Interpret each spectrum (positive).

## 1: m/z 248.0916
84.044 28 C4H6NO+
91.054 19 C7H7+
102.055 22 C4H8NO2+
130.050 100 C5H8NO3+
136.076 5 C8H10NO+
137.079 7
-> [M+H-H2O]+ of C13H15NO5; a weak lead is N-Phenylacetylglutamic acid, O=C(O)CCC(NC(=O)Cc1ccccc1)C(=O)O or something close to it. Class: Carboxylic acids and derivatives. Observed at 555 s.
Possible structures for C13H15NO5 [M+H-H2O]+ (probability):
N-Phenylacetylglutamic acid, O=C(O)CCC(NC(=O)Cc1ccccc1)C(=O)O, p=0.44
something else, p=0.56

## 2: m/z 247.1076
83.060 9 C4H7N2+
84.044 47 C4H6NO+
86.096 30
87.100 15
88.103 4
91.054 20 C7H7+ benzyl/tropylium
101.071 7 C4H9N2O+
129.066 14 C5H9N2O2+
130.050 5 C5H8NO3+ (*C(CCC(N)=O)C(=O)O)
136.076 100 C8H10NO+ (*NC(=O)Cc1ccccc1)
-> Likely Phenylacetylglutamine, NC(=O)CCC(NC(=O)Cc1ccccc1)C(=O)O (C13H16N2O4, [M+H-H2O]+). Class: Carboxylic acids and derivatives. Observed at 556 s.
Possible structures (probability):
Phenylacetylglutamine, NC(=O)CCC(NC(=O)Cc1ccccc1)C(=O)O as [M+H-H2O]+, p=0.86
Antineoplaston A10, O=C1CCC(NC(=O)Cc2ccccc2)C(=O)N1 as [M+H]+, p=0.07
something else, p=0.07

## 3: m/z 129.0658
55.935 16
83.060 100 C4H7N2+
84.044 5 C4H6NO+
88.968 3
129.066 43 precursor
-> Likely formula C5H8N2O2 ([M+H]+, ion C5H9N2O2+). Class: Carboxylic acids and derivatives. Observed at 556 s.
Possible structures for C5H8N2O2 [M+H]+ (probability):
1,4,5,6-tetrahydropyridazine-6-carboxylic acid, O=C(O)C1CCC=NN1, p=0.09
3-methyl-4,5-dihydro-1H-pyrazole-5-carboxylic acid, CC1=NNC(C(=O)O)C1, p=0.08
1,2,5,6-tetrahydropyrimidine-6-carboxylic acid, O=C(O)C1CC=NCN1, p=0.07
2-Amino-4-cyanobutanoic acid, N#CCCC(N)C(=O)O, p=0.06
something else, p=0.70

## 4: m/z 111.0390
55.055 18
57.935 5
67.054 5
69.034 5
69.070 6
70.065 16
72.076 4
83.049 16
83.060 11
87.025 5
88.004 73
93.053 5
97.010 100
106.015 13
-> Not annotated. Observed at 557 s.

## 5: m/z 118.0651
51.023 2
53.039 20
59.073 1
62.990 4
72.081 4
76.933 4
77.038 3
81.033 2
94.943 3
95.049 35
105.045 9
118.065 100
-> The ion is C8H8N+. Observed at 560 s.

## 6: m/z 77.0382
50.015 17 C4H2+•
51.023 100 C4H3+
53.039 29
77.039 39 precursor
-> Ion formula probably C6H5+. Observed at 561 s.
Possible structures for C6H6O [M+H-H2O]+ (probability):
Phenol, Oc1ccccc1, p=0.19
something else, p=0.81

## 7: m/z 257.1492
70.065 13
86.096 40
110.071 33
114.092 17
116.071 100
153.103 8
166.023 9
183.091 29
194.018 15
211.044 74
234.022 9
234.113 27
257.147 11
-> Likely formula C12H20N2O4 ([M+H]+, ion C12H21N2O4+). Observed at 561 s.

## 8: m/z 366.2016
70.065 4
72.081 35 C4H10N+
74.060 11 C3H8NO+
86.096 4
120.081 10 C8H10N+
128.107 13 C7H14NO+
154.017 4
166.086 19 C9H12NO2+
173.128 100 C8H17N2O2+
201.123 57 C9H17N2O3+
249.122 4 C13H17N2O3+
267.134 31 C13H19N2O4+
277.118 4
-> [M+H]+ of C18H27N3O5; a weak lead is Thr-Val-Phe, CC(C)C(NC(=O)C(N)C(C)O)C(=O)NC(Cc1ccccc1)C(=O)O or something close to it. Class: Polypeptides. Observed at 562 s.
Possible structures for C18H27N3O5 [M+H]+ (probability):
Val-Thr-Phe, CC(C)C(N)C(=O)NC(C(=O)NC(Cc1ccccc1)C(=O)O)C(C)O, p=0.26
Thr-Val-Phe, CC(C)C(NC(=O)C(N)C(C)O)C(=O)NC(Cc1ccccc1)C(=O)O, p=0.08
something else, p=0.66

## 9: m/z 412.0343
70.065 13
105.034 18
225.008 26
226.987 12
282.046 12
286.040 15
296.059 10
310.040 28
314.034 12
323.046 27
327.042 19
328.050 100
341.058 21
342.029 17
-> Low-mass fragments fit 70.065 C4H8N+. Observed at 562 s.

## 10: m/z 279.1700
86.096 8 C5H12N+
120.081 100 C8H10N+
132.102 6 C6H14NO2+
138.052 7
182.079 13
233.165 5 C14H21N2O+
279.169 7 precursor
-> [M+H]+ of C15H22N2O3; a weak lead is H-Phe-Leu-OH, CC(C)CC(NC(=O)C(N)Cc1ccccc1)C(=O)O or something close to it. Class: Carboxylic acids and derivatives. Observed at 562 s.

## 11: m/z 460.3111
70.065 9
72.081 11
86.096 21
89.060 97 C4H9O2+
92.081 7
129.102 8
133.086 100 C6H13O3+
177.112 40 C8H17O4+
215.140 8
221.138 6 C10H21O5+
230.058 13
273.080 10
415.254 50 C18H39O10+
460.314 22 precursor
-> Ion formula probably C20H46NO10+. Class: Organooxygen compounds. Observed at 563 s.

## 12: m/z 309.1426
73.922 3
74.040 2
84.120 2
86.096 5 C5H12N+
92.080 4
120.081 5 C8H10N+
136.076 5 C8H10NO+
138.052 12 C5H9NNaO2+
141.091 2 C8H13O2+
212.089 32 C8H15NNaO4+
231.792 3
238.108 5 C12H16NO4+
309.142 100 precursor
-> Ion formula probably C13H22N2NaO5+. Observed at 563 s.

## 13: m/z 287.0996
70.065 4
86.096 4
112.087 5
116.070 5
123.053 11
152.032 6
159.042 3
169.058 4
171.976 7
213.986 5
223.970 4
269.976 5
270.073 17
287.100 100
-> The ion is C13H16N2NaO4+. Observed at 563 s.

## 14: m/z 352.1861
72.081 12 C4H10N+
120.081 28 C8H10N+
140.068 6
154.084 6
159.113 100 C7H15N2O2+
166.086 17 C9H12NO2+
187.108 30 C8H15N2O3+
205.118 11 C8H17N2O4+
207.113 14 C11H15N2O2+
235.108 8 C12H15N2O3+
239.136 21
250.948 4
253.152 13
260.931 5
-> [M+H]+ of C17H25N3O5; a weak lead is Ser-Val-Phe, CC(C)C(NC(=O)C(N)CO)C(=O)NC(Cc1ccccc1)C(=O)O or something close to it. Class: Polypeptides. Observed at 564 s.
Possible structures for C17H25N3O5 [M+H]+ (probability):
Ser-Val-Phe, CC(C)C(NC(=O)C(N)CO)C(=O)NC(Cc1ccccc1)C(=O)O, p=0.68
something else, p=0.32

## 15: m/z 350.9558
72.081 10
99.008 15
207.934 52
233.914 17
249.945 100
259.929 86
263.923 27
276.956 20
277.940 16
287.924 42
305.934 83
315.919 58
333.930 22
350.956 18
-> Likely inorganic or metal-containing ion. Observed at 564 s.

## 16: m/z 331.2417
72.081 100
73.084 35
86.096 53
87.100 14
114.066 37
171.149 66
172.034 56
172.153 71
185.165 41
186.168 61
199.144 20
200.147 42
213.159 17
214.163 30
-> [M+H]+ of C16H31N3O4; a weak lead is Val-Leu-Val, CC(C)CC(NC(=O)C(N)C(C)C)C(=O)NC(C(=O)O)C(C)C or something close to it. The selected precursor is its M+1 isotope peak. Observed at 565 s.

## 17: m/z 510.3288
70.065 27 C4H8N+
72.081 9 C4H10N+
86.096 6 C5H12N+
116.071 23 C5H10NO2+
169.134 42 C9H17N2O+
171.149 10 C9H19N2O+
197.128 100 C10H17N2O2+
199.144 17 C10H19N2O2+
296.196 17 C15H26N3O3+
312.191 39 C15H26N3O4+
395.264 7 C20H35N4O4+
-> Likely CC(C)C(N)C(=O)NC(C(=O)N1CCCC1C(=O)NC(C(=O)N1CCCC1C(=O)O)C(C)C)C(C)C or a close isomer (C25H43N5O6, [M+H]+). Class: Polypeptides. Observed at 565 s.
Possible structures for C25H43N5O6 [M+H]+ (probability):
CC(C)C(N)C(=O)NC(C(=O)N1CCCC1C(=O)NC(C(=O)N1CCCC1C(=O)O)C(C)C)C(C)C, p=0.72
something else, p=0.28

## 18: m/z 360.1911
70.065 81 C4H8N+
72.081 16 C4H10N+
86.096 33 C5H12N+
87.100 5
116.070 14 C5H10NO2+
120.081 31 C8H10N+
126.055 4 C6H8NO2+
132.102 6 C6H14NO2+
213.123 100 C10H17N2O3+
217.134 66 C13H17N2O+
229.119 6 C10H17N2O4+
245.128 52 C14H17N2O2+
247.129 4
360.191 15 precursor
-> [M+H]+ of C19H25N3O4; a weak lead is Phe-Pro-Pro, NC(Cc1ccccc1)C(=O)N1CCCC1C(=O)N1CCCC1C(=O)O or something close to it. Class: Polypeptides. A better scan would help confirm this. Observed at 566 s.
Possible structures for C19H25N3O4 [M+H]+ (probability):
Phe-Pro-Pro, NC(Cc1ccccc1)C(=O)N1CCCC1C(=O)N1CCCC1C(=O)O, p=0.62
something else, p=0.38

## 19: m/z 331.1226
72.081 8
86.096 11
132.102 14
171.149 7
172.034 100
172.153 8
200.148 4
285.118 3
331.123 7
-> Ion formula probably C15H22ClN2O4+. The selected precursor is its M+2 isotope peak. Observed at 568 s.

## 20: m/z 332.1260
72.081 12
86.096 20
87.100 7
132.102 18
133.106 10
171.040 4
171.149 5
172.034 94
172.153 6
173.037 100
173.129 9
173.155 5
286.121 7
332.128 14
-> Low-mass fragments fit 173.129 C8H17N2O2+, 171.149 C9H19N2O+, 132.102 C6H14NO2+, 86.096 C5H12N+, 72.081 C4H10N+. Observed at 569 s.

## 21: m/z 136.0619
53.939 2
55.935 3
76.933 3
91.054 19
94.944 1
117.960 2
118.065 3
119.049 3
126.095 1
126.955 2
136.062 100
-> The ion is C5H6N5+. Observed at 569 s.

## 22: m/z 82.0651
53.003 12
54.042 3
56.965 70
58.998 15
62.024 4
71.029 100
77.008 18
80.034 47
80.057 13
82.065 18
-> The ion is C5H8N+. Another ion of the same compound would help confirm this. Some main peaks are unassigned, so the spectrum may be mixed. Observed at 570 s.

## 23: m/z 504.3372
70.065 6
86.096 8
87.044 7 C4H7O2+
89.060 95 C4H9O2+
107.070 4
131.070 4 C6H11O3+
133.086 100 C6H13O3+
177.112 37 C8H17O4+
221.138 6 C10H21O5+
231.116 4 C18H15+
323.134 18
415.252 4
459.279 31 C20H43O11+
504.337 19 precursor
-> Tentatively CCOCCOCCOCCOCCOCCOCCOCCOCCOCCOCCO (C22H46O11, [M+NH4]+). Class: Organooxygen compounds. Observed at 571 s.
Possible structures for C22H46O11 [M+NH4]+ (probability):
CCOCCOCCOCCOCCOCCOCCOCCOCCOCCOCCO, p=0.63
OCCOCCOCCOCCOCCCCOCCOCCOCCOCCOCCO, p=0.03
something else, p=0.34

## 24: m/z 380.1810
70.065 4
72.081 14 C4H10N+
85.029 5 C4H5O2+
86.096 5 C5H12N+
120.080 11 C8H10N+
166.086 18 C9H12NO2+
169.097 3
187.108 93 C8H15N2O3+
215.103 15 C9H15N2O4+
235.109 4
237.120 6 C10H18N2NaO3+
283.126 20 C11H20N2NaO5+
362.169 5 C16H25N3NaO5+
380.179 100 precursor
-> Ion formula probably C16H27N3NaO6+. Observed at 571 s.

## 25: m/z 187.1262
55.935 10
70.065 9 C4H8N+
72.081 12 C4H10N+
83.086 16 C6H11+
86.096 11 C5H12N+
88.022 91 C3H6NS+
92.080 13
101.071 8
123.945 7
145.134 7
151.052 7
163.940 13
181.951 15
187.126 100 precursor
-> Tentatively 3-cyclohexyl-1,1-dimethylthiourea, CN(C)C(=S)NC1CCCCC1 (C9H18N2S, [M+H]+). A better scan would help confirm this. Observed at 573 s.
Possible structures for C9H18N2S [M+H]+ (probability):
3-cyclohexyl-1,1-dimethylthiourea, CN(C)C(=S)NC1CCCCC1, p=0.53
something else, p=0.47

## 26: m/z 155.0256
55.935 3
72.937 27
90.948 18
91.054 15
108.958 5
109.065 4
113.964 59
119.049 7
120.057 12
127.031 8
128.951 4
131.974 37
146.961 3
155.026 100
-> The ion is C8H8ClO+. Possibly formed in the source. Some main peaks are unassigned, so the spectrum may be mixed. Observed at 574 s.

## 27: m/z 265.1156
70.065 6 C4H8N+
72.081 40 C4H10N+
114.091 7 C6H12NO+
120.081 23 C8H10N+
130.050 29 C5H8NO3+
147.076 13 C5H11N2O3+
152.032 27 C5H7NNaO3+
166.087 11 C9H12NO2+
192.022 13
201.055 8
218.077 8
219.032 85
237.045 8
265.116 100 precursor
-> Ion formula probably C11H18N2NaO4+. A better scan would help confirm this. Observed at 574 s.

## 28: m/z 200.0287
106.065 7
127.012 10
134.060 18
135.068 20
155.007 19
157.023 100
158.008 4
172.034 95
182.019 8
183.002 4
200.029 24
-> Ion formula probably C9H9ClNO2+. The selected precursor is its M+2 isotope peak. Observed at 575 s.

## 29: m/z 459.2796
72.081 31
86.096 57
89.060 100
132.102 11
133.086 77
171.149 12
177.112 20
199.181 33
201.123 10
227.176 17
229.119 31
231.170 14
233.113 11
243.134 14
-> Low-mass fragments fit 171.149 C9H19N2O+, 133.086 C6H13O3+, 132.102 C6H14NO2+, 89.060 C4H9O2+, 86.096 C5H12N+, 72.081 C4H10N+. Observed at 575 s.

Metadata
Source: Homo sapiens
Run details: material: vaginal fluid; method: LC-MS/MS positive, data-dependent MS2 setting IE1
Title: Metabolomic Profiling of Biological Reference Materials using a Multi-Platform High Resolution Mass Spectrometric Approach
Keywords: Metabolomics, Biofluid
Repository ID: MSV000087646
